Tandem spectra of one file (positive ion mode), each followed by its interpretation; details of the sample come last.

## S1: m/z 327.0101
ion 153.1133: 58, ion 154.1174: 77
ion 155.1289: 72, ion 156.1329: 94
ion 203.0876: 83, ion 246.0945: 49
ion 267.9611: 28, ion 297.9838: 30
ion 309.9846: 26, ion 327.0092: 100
Neutral losses: NH3 to 309.9846. No formula scored well. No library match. RT = 143 s

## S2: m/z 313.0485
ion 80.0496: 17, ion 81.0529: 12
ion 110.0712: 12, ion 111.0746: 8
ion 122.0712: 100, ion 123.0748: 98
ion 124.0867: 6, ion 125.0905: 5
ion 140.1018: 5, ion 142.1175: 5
Fragments with one fitting formula: 110.0712 C5H8N3+, 80.0496 C5H6N+. No formula scored well. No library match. RT = 137 s

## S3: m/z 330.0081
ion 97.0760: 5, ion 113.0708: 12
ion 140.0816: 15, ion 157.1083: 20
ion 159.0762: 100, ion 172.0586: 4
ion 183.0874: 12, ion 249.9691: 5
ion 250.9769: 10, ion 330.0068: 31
Fragments with one fitting formula: 113.0708 C5H9N2O+. No formula scored well. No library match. RT = 142 s

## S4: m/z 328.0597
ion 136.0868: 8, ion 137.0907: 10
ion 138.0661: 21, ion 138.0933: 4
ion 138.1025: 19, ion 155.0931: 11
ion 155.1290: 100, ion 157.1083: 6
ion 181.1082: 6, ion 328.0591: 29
Fragments with one fitting formula: 138.1025 C7H12N3+, 138.0661 C6H8N3O+, 136.0868 C7H10N3+. No formula scored well. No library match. RT = 151 s

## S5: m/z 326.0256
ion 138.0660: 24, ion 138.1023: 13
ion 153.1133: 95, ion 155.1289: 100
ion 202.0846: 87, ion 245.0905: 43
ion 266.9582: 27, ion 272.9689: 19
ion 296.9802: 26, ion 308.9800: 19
No formula scored well. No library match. RT = 140 s

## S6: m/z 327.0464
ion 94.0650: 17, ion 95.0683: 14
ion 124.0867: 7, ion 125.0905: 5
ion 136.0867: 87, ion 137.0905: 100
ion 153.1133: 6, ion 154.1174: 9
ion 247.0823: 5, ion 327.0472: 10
Tentative composition C15H12NaO7+. Another ion of the same compound would help confirm this. Some main peaks are unassigned, so the spectrum may be mixed. RT = 152 s

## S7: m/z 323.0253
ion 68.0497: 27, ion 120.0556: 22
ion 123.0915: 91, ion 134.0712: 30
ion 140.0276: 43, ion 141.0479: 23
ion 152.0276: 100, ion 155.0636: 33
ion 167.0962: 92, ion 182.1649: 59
Fragments with one fitting formula: 120.0556 C6H6N3+, 68.0497 C4H6N+. No formula scored well. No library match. RT = 141 s

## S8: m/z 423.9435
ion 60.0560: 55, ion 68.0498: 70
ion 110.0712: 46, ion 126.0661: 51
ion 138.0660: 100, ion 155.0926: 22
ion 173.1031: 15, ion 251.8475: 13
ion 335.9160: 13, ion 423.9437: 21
Fragments with one fitting formula: 173.1031 C6H13N4O2+, 155.0926 C6H11N4O+, 138.0660 C6H8N3O+, 126.0661 C5H8N3O+, 110.0712 C5H8N3+, 68.0498 C4H6N+. No formula scored well. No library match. RT = 139 s

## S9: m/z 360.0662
ion 70.0654: 59 "C4H8N+", ion 112.0758: 21 "C6H10NO+"
ion 130.0862: 22 "C6H12NO2+", ion 140.0816: 21 "C6H10N3O+"
ion 157.1084: 20 "C6H13N4O+", ion 172.1079: 100 "C7H14N3O2+"
ion 187.1075: 31 "C8H15N2O3+", ion 189.1345: 25 "C7H17N4O2+"
ion 300.0342: 25 "C11H15BrN3O2+ loss of CH4N2O", ion 360.0682: 100 "precursor"
Tentative composition C12H19BrN5O3+. Another ion of the same compound would help confirm this. RT = 136 s

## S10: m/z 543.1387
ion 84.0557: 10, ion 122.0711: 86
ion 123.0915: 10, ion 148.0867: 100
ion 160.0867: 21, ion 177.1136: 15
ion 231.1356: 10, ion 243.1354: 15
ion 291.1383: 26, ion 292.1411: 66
Fragments with one fitting formula: 160.0867 C9H10N3+, 148.0867 C8H10N3+, 123.0915 C7H11N2+, 122.0711 C6H8N3+, 84.0557 C3H6N3+. No formula scored well. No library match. RT = 149 s

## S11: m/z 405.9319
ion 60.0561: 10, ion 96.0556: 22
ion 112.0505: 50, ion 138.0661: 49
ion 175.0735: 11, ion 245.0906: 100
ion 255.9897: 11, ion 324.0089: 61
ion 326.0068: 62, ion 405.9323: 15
Fragments with one fitting formula: 138.0661 C6H8N3O+, 112.0505 C4H6N3O+, 96.0556 C4H6N3+. No formula scored well. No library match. RT = 139 s

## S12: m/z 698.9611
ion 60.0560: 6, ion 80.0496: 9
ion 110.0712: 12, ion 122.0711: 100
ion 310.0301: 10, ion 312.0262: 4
Fragments with one fitting formula: 122.0711 C6H8N3+, 110.0712 C5H8N3+, 80.0496 C5H6N+. No formula scored well. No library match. RT = 142 s

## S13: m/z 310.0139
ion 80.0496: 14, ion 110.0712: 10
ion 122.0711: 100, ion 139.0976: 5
Tentative formulas, best first: C13H10Cl2N3O2+ (85% of fragment height). If right, neutral C13H9Cl2N3O2, [M+H]+. If C13H10Cl2N3O2+: fragments: 122.0711 C6H8N3+, 110.0712 C5H8N3+, 80.0496 C5H6N+. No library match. RT = 137 s

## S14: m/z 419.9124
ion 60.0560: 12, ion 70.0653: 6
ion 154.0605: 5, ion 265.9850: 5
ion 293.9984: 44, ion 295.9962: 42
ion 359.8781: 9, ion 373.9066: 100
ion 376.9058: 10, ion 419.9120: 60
Neutral losses: CH2O2 to 373.9066. Fragments with one fitting formula: 154.0605 C6H8N3O2+, 70.0653 C4H8N+. Tentative formulas, best first: C11H7BrN3O8S+ (68% of fragment height). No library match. RT = 144 s

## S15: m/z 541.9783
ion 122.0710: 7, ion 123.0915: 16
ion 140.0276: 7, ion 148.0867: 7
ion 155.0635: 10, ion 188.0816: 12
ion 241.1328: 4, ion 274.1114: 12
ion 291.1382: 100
Fragments with one fitting formula: 148.0867 C8H10N3+, 123.0915 C7H11N2+, 122.0710 C6H8N3+. No formula scored well. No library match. RT = 138 s

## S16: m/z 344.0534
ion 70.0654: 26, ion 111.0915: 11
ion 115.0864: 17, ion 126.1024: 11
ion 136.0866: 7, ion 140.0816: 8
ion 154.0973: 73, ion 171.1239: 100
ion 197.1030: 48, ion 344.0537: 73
Fragments with one fitting formula: 154.0973 C7H12N3O+, 140.0816 C6H10N3O+, 136.0866 C7H10N3+, 126.1024 C6H12N3+, 115.0864 C5H11N2O+, 111.0915 C6H11N2+, 70.0654 C4H8N+. No formula scored well. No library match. RT = 143 s

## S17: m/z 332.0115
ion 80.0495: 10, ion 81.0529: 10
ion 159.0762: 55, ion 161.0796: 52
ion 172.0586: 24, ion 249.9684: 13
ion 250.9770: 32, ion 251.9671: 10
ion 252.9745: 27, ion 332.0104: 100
Fragments with one fitting formula: 80.0495 C5H6N+. No formula scored well. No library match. RT = 150 s

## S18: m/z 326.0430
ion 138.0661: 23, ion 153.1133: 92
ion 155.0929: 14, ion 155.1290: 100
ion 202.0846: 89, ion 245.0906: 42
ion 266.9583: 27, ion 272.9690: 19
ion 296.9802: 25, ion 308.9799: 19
Fragments with one fitting formula: 138.0661 C6H8N3O+. No formula scored well. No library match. RT = 140 s

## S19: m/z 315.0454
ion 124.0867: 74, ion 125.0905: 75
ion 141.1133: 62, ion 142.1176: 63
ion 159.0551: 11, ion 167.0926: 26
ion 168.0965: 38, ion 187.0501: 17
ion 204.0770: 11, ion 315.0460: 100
No formula scored well. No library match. RT = 145 s

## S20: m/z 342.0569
ion 70.0653: 24 "C4H8N+", ion 97.0647: 20 "C6H9O+"
ion 111.0915: 9 "C6H11N2+", ion 115.0865: 17 "C5H11N2O+"
ion 126.1024: 11 "C6H12N3+", ion 140.0816: 8 "C6H10N3O+"
ion 154.0973: 71 "C7H12N3O+", ion 171.1238: 100 "C7H15N4O+"
ion 197.1030: 47 "C8H13N4O2+", ion 342.0557: 76 "precursor"
Likely formula C12H16BrN5O2 ([M+H]+, ion C12H17BrN5O2+). RT = 144 s.
Chance of each structure for C12H16BrN5O2 [M+H]+: CN1C(=N)NC(=O)C1CCCNC(=O)c1cc(Br)c[nH]1 (in silico) 0.16 | none of these 0.84

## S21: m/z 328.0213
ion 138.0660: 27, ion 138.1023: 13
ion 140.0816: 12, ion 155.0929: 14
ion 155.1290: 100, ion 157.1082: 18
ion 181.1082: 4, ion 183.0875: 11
Fragments with one fitting formula: 138.0660 C6H8N3O+. No formula scored well. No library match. RT = 138 s

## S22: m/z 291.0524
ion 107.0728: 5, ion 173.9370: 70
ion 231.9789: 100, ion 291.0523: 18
Reads as inorganic or metal-containing ion. RT = 135 s

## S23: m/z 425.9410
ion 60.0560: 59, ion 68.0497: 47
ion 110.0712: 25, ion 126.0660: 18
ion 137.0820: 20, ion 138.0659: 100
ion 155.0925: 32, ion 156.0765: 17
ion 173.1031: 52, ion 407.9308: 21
Neutral losses: H2O to 407.9308. Fragments with one fitting formula: 173.1031 C6H13N4O2+, 156.0765 C6H10N3O2+, 155.0925 C6H11N4O+, 138.0659 C6H8N3O+, 137.0820 C6H9N4+, 126.0660 C5H8N3O+, 110.0712 C5H8N3+, 68.0497 C4H6N+. No formula scored well. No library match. RT = 146 s

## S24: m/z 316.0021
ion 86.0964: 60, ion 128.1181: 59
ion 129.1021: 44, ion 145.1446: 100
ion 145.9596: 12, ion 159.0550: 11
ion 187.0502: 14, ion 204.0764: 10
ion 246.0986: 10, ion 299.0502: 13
Fragments with one fitting formula: 86.0964 C5H12N+. No formula scored well. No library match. RT = 142 s

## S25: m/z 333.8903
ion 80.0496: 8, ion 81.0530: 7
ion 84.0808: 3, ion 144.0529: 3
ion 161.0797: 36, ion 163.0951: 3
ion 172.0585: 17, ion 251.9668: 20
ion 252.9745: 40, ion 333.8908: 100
Fragments with one fitting formula: 84.0808 C5H10N+, 80.0496 C5H6N+. No formula scored well. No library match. RT = 137 s

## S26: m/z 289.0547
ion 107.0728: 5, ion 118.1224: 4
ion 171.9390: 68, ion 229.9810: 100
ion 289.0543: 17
Reads as inorganic or metal-containing ion. RT = 135 s

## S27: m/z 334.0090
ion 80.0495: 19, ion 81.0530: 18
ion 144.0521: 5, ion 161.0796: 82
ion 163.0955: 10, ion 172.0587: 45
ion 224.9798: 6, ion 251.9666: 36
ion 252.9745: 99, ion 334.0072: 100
Fragments with one fitting formula: 80.0495 C5H6N+. No formula scored well. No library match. RT = 145 s

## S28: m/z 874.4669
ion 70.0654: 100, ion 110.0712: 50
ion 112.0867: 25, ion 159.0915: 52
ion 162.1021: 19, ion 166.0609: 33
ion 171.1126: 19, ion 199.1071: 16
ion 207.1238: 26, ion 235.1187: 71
Fragments with one fitting formula: 171.1126 C8H15N2O2+, 162.1021 C9H12N3+, 159.0915 C10H11N2+, 112.0867 C5H10N3+, 110.0712 C5H8N3+, 70.0654 C4H8N+. No formula scored well. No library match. RT = 148 s

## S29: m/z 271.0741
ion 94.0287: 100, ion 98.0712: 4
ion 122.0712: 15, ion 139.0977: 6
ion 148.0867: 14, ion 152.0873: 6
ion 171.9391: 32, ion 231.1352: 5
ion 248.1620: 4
Fragments with one fitting formula: 94.0287 C5H4NO+. No formula scored well. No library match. RT = 138 s

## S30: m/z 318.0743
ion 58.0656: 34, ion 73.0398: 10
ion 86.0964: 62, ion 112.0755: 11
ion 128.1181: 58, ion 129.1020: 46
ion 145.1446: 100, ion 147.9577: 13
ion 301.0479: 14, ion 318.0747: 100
Neutral losses: NH3 to 301.0479. Fragments with one fitting formula: 129.1020 C6H13N2O+, 128.1181 C6H14N3+, 112.0755 C6H10NO+, 86.0964 C5H12N+, 73.0398 C2H5N2O+, 58.0656 C3H8N+. No formula scored well. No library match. RT = 149 s

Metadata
Source given for the study: environmental samples
Mass spectrometer: Q Exactive
Study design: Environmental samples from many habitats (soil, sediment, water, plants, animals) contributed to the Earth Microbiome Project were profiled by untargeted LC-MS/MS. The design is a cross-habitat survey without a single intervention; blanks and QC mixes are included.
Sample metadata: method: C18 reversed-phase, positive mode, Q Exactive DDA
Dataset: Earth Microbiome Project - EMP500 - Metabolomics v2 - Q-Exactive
Keywords: Earth Microbiome Project, Sequencing, Soil, Sediment, Animal, Water
MassIVE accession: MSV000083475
